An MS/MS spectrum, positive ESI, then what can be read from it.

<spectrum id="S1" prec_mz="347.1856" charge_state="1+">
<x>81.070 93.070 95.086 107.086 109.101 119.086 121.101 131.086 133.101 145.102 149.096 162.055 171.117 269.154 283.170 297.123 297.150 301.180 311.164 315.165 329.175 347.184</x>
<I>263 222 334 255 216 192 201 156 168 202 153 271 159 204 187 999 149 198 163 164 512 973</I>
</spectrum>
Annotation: Composition C20H27O5+; not identified further. (p = 1.00). Retention time: 8.4 min.
Peak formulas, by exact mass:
81.070 = C6H9+
93.070 = C7H9+
95.086 = C7H11+
107.086 = C8H11+
109.101 = C8H13+
119.086 = C9H11+
131.086 = C10H11+
149.096 = C10H13O+
171.117 = C13H15+
269.154 = C18H21O2+
283.170 = C19H23O2+
301.180 = C19H25O3+
311.164 = C20H23O3+
329.175 = C20H25O4+
347.184 = precursor

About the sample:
Source given for the study: Ocean Environmental Samples
Acquired on: Q Exactive
Study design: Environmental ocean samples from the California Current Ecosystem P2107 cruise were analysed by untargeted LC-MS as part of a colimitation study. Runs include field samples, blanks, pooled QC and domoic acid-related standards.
Run details: method: Q Exactive
Project: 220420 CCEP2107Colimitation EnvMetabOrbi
Tags: Ocean
